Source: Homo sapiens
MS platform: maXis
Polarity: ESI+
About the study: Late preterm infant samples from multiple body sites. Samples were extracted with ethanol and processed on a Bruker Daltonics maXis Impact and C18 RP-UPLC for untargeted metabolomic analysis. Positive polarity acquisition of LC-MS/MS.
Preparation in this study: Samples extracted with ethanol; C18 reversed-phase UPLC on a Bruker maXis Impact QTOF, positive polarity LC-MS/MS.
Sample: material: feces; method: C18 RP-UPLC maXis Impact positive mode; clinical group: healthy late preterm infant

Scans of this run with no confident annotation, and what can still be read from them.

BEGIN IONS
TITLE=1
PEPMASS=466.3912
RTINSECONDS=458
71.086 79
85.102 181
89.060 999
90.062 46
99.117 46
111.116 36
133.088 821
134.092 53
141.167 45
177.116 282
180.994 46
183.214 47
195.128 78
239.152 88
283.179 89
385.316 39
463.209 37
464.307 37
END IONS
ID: Low-mass fragments fit 89.060 C4H9O2+, 85.102 C6H13+, 71.086 C5H11+. Commonly read as 89.060 (polyethylene glycol unit), though other structures fit.

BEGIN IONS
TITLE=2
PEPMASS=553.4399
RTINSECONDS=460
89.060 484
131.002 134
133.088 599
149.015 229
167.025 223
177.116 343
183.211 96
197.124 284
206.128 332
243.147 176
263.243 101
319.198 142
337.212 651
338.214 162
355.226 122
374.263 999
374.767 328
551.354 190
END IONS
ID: Ion formula probably C29H61O9+. A better scan would help confirm this. Some main peaks are unassigned, so the spectrum may be mixed.

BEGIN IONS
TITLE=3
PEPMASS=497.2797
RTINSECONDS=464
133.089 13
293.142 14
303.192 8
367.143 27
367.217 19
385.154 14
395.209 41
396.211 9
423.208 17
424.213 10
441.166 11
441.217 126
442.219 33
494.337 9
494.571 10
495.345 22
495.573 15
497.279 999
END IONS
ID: Mass differences fit C4H8 to 441.217. Ion formula probably C24H42NaO9+. A better scan would help confirm this.
